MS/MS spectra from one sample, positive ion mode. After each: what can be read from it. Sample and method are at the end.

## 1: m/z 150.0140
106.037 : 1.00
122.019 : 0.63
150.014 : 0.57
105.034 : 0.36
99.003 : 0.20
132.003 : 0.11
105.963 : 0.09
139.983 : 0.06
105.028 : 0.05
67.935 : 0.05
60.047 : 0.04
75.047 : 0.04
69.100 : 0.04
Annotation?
Losses from the precursor: H2O to 132.003, CO to 122.019. RT 12.5 min.

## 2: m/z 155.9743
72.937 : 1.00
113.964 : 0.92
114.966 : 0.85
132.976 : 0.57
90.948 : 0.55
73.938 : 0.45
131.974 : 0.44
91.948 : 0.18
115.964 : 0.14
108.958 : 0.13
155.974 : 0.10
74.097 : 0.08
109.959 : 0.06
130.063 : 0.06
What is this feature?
Likely inorganic or metal-containing ion. RT 12.2 min.

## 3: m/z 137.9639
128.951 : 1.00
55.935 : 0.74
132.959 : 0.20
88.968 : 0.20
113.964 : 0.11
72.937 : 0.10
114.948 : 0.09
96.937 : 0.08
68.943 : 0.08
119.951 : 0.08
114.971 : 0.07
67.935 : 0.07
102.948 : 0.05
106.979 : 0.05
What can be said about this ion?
Likely inorganic or metal-containing ion. RT 12.2 min.

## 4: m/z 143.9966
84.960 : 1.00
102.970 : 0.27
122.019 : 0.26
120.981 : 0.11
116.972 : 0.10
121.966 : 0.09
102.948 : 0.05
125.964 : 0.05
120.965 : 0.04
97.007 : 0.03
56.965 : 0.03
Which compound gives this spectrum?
Likely inorganic or metal-containing ion. RT 12.4 min.

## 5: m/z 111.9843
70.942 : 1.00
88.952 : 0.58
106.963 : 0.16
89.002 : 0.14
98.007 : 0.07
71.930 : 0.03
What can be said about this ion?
Likely inorganic or metal-containing ion. RT 12.2 min.

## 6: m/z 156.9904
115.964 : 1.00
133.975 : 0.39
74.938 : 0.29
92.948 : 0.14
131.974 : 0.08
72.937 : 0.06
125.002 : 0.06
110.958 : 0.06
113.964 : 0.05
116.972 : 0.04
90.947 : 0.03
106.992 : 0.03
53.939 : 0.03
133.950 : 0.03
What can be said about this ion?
Likely inorganic or metal-containing ion. RT 12.3 min.

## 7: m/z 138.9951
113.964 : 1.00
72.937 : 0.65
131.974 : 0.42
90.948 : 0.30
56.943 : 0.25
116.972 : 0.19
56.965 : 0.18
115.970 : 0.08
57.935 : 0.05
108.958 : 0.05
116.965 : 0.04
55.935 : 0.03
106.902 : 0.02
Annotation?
Likely inorganic or metal-containing ion. RT 12.4 min.

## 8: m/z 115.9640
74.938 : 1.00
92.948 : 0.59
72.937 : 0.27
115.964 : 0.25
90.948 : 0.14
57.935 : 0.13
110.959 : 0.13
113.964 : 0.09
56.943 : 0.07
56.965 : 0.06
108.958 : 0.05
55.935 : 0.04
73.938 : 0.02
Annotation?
Likely inorganic or metal-containing ion. RT 12.3 min.

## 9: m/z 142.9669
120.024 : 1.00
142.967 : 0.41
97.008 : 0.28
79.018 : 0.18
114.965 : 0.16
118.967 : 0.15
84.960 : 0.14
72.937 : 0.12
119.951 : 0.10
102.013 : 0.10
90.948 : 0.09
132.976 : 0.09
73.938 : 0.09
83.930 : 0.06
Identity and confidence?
Likely inorganic or metal-containing ion. This scan alone may not settle the call. RT 12.2 min.

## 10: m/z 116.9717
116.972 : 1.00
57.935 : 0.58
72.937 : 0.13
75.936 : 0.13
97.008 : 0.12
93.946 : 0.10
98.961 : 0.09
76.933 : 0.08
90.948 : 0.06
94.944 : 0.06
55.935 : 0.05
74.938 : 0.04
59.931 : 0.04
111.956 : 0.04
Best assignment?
Likely inorganic or metal-containing ion. RT 12.4 min.

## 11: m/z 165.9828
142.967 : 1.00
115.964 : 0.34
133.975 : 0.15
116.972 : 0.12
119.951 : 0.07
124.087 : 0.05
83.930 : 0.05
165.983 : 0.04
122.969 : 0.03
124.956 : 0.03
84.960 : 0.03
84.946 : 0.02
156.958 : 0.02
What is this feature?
Likely inorganic or metal-containing ion. RT 12.2 min.

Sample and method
Source given for the study: environmental samples
Instrument: Q Exactive
Study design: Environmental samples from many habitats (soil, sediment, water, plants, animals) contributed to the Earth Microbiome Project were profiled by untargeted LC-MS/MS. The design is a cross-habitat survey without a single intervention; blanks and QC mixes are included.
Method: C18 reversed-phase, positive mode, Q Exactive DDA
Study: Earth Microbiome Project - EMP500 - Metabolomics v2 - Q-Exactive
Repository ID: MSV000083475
